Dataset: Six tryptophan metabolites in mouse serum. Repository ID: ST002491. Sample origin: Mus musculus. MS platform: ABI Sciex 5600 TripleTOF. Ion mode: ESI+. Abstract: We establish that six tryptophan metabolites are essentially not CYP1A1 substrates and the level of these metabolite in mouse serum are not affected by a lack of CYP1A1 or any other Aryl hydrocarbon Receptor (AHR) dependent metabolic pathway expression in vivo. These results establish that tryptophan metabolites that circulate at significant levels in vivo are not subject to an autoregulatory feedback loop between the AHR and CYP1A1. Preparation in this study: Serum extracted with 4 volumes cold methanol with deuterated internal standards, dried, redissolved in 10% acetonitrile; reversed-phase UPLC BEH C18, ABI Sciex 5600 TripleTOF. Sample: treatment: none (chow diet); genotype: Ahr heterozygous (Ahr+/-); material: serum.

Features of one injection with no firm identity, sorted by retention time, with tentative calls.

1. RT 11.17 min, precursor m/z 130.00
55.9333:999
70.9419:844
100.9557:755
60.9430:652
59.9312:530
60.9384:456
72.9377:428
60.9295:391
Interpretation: Reads as inorganic or metal-containing ion. Confidence 0.80.

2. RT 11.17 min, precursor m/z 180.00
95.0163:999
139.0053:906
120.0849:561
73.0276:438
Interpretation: Reads as inorganic or metal-containing ion. This scan alone may not settle the call. Confidence 0.78.

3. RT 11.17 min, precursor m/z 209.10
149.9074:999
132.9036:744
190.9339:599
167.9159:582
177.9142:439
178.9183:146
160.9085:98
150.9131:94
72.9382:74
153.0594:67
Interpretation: Reads as inorganic or metal-containing ion. Confidence 0.80.

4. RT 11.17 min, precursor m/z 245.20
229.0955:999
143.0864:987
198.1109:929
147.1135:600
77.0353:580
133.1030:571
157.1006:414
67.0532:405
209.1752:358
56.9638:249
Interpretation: Reads as inorganic or metal-containing ion. This scan alone may not settle the call. Confidence 0.78.

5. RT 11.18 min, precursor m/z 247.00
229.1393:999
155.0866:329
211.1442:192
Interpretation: Reads as inorganic or metal-containing ion. This scan alone may not settle the call. Confidence 0.78.

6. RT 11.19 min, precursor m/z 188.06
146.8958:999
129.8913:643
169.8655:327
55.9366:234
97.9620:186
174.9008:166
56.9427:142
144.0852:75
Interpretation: Reads as inorganic or metal-containing ion. Confidence 0.80.

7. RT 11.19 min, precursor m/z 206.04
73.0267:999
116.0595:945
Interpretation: Reads as inorganic or metal-containing ion. This scan alone may not settle the call. Confidence 0.78.

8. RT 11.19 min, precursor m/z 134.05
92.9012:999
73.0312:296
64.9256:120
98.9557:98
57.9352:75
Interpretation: Reads as inorganic or metal-containing ion. This scan alone may not settle the call. Confidence 0.78.
